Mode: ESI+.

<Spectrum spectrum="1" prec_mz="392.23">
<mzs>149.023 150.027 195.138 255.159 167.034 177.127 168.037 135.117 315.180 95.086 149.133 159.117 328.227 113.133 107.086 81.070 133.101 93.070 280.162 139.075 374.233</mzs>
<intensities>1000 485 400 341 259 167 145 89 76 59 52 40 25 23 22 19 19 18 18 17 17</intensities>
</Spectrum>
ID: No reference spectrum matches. No formula scored well. Fragments with one fitting formula: 149.133 C11H17+, 135.117 C10H15+, 95.086 C7H11+. Observed at 5.2 min.

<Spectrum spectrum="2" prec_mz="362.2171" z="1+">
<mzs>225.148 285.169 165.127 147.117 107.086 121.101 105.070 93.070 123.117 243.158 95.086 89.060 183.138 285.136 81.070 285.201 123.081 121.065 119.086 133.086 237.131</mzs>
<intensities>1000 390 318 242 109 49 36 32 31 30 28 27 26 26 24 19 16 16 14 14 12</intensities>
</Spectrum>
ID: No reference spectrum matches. No formula scored well. Fragments with one fitting formula: 165.127 C11H17O+, 147.117 C11H15+, 107.086 C8H11+. Observed at 5.2 min.

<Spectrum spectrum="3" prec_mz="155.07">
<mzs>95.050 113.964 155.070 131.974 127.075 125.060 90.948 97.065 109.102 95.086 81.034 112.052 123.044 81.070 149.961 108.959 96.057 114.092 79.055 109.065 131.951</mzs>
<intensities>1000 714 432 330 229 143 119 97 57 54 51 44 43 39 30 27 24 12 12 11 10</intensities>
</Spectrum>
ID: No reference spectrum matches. No formula scored well. Fragments with one fitting formula: 127.075 C7H11O2+, 125.060 C7H9O2+, 97.065 C6H9O+, 95.086 C7H11+, 95.050 C6H7O+, 81.034 C5H5O+. Observed at 5.2 min.

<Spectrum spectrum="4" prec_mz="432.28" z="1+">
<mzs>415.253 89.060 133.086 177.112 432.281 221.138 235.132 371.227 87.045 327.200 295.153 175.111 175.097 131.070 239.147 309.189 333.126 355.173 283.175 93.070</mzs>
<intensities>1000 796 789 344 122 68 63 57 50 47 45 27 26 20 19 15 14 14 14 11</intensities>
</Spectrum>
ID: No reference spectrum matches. No formula scored well. Fragments with one fitting formula: 89.060 C4H9O2+, 87.045 C4H7O2+. Commonly read as 89.060 (polyethylene glycol unit), though other structures fit. Observed at 5.3 min.

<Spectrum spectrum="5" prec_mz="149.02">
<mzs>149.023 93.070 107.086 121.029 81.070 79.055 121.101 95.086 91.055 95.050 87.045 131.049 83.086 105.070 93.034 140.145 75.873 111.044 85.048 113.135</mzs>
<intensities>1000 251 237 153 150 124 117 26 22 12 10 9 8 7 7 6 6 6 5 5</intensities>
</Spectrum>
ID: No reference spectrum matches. No formula scored well. Observed at 5.3 min.

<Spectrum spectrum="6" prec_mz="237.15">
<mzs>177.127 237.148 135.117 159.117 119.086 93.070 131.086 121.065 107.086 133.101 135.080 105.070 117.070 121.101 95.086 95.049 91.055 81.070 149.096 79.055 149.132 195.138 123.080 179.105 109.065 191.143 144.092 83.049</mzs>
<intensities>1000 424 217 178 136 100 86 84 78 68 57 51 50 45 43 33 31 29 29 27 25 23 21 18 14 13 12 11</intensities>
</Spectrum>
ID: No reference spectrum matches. No formula scored well. Fragments with one fitting formula: 159.117 C12H15+, 135.117 C10H15+, 135.080 C9H11O+, 131.086 C10H11+, 121.065 C8H9O+, 119.086 C9H11+, 107.086 C8H11+, 105.070 C8H9+, 93.070 C7H9+. Observed at 5.3 min.

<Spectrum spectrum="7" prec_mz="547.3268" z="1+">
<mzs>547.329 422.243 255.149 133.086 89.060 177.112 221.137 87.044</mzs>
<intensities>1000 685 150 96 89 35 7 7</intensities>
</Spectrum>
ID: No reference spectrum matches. No formula scored well. Fragments with one fitting formula: 89.060 C4H9O2+. Observed at 5.3 min.

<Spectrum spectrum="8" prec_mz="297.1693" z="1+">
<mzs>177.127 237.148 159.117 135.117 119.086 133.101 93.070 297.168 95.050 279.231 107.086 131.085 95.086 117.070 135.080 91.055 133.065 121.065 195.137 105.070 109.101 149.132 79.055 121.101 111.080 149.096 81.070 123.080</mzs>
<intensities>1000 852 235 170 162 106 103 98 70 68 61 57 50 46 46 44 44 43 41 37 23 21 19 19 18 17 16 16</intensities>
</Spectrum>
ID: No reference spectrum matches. No formula scored well. Fragments with one fitting formula: 159.117 C12H15+, 135.117 C10H15+, 131.085 C10H11+, 119.086 C9H11+, 107.086 C8H11+, 93.070 C7H9+. Observed at 5.3 min.

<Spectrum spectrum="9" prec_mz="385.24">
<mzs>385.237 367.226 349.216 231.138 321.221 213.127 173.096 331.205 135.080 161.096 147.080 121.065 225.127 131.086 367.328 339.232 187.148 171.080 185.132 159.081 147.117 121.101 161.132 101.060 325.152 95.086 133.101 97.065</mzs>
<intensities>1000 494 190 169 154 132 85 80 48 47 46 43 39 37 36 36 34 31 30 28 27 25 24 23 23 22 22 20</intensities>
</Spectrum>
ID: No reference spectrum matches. No formula scored well. Fragments with one fitting formula: 147.117 C11H15+, 135.080 C9H11O+, 131.086 C10H11+, 121.065 C8H9O+. Observed at 5.3 min.

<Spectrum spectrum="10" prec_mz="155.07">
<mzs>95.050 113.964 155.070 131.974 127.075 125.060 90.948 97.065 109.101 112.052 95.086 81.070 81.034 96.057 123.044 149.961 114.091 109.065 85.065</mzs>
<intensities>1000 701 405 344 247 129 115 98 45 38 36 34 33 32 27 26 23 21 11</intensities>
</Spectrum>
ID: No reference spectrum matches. No formula scored well. Fragments with one fitting formula: 127.075 C7H11O2+, 125.060 C7H9O2+, 97.065 C6H9O+, 95.050 C6H7O+. Observed at 5.4 min.

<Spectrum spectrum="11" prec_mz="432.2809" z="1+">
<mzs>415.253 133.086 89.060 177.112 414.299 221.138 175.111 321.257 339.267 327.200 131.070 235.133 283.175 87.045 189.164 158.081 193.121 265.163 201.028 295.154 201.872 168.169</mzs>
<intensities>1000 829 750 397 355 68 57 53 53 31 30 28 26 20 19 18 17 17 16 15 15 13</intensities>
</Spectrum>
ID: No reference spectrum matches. No formula scored well. Fragments with one fitting formula: 89.060 C4H9O2+. Commonly read as 89.060 (polyethylene glycol unit), though other structures fit. Observed at 5.4 min.

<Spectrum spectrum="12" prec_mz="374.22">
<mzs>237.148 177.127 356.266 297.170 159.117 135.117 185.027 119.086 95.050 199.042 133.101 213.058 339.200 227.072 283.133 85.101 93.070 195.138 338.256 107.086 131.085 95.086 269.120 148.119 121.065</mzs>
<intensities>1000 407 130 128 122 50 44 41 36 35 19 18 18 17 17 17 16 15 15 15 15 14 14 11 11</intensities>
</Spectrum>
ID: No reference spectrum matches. No formula scored well. Fragments with one fitting formula: 159.117 C12H15+, 135.117 C10H15+. Observed at 5.4 min.

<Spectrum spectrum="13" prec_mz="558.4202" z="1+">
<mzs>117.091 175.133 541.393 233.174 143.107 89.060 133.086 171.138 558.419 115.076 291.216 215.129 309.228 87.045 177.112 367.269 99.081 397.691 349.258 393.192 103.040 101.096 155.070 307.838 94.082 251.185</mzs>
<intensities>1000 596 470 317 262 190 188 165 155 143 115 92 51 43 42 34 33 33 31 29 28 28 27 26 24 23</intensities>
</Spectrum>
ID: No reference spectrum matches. No formula scored well. Fragments with one fitting formula: 143.107 C8H15O2+, 117.091 C6H13O2+, 115.076 C6H11O2+, 89.060 C4H9O2+. Commonly read as 89.060 (polyethylene glycol unit), though other structures fit. Observed at 5.4 min.

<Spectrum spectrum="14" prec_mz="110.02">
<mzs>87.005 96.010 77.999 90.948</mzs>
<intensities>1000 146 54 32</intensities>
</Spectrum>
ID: Reads as magnesium adduct ion (MgC2H4N3O+). Observed at 5.5 min.

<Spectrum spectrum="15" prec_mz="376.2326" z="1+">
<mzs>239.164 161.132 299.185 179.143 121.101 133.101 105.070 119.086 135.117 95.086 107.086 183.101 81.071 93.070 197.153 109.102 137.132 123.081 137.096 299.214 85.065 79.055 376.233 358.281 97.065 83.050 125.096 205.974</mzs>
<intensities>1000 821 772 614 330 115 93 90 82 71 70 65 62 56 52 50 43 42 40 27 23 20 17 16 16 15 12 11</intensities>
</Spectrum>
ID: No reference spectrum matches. No formula scored well. Fragments with one fitting formula: 161.132 C12H17+, 135.117 C10H15+, 121.101 C9H13+, 119.086 C9H11+, 109.102 C8H13+, 107.086 C8H11+, 105.070 C8H9+, 95.086 C7H11+, 93.070 C7H9+, 81.071 C6H9+. Observed at 5.5 min.

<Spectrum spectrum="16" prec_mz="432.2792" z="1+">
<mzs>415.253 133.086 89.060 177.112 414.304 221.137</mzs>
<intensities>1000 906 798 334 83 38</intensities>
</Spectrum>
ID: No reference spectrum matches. No formula scored well. Fragments with one fitting formula: 89.060 C4H9O2+. Commonly read as 89.060 (polyethylene glycol unit), though other structures fit. Observed at 5.5 min.

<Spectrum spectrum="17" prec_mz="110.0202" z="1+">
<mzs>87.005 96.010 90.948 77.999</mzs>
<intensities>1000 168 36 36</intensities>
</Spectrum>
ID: Reads as magnesium adduct ion (MgC2H4N3O+). Observed at 5.6 min.

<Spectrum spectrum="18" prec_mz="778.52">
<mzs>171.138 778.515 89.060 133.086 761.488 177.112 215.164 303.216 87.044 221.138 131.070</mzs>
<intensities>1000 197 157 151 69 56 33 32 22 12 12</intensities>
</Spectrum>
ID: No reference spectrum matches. No formula scored well. Fragments with one fitting formula: 171.138 C10H19O2+, 89.060 C4H9O2+. Commonly read as 89.060 (polyethylene glycol unit), though other structures fit. Observed at 5.6 min.

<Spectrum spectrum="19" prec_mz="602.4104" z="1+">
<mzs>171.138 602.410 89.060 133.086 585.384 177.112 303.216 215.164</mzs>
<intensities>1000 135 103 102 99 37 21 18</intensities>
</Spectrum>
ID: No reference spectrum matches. No formula scored well. Fragments with one fitting formula: 171.138 C10H19O2+, 89.060 C4H9O2+. Observed at 5.7 min.

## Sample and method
Species: Homo sapiens
Mass spectrometer: Q Exactive
Study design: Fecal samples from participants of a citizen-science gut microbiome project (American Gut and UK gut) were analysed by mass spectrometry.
Method: Q Exactive
Material: feces
Title: AMG SeedGrant
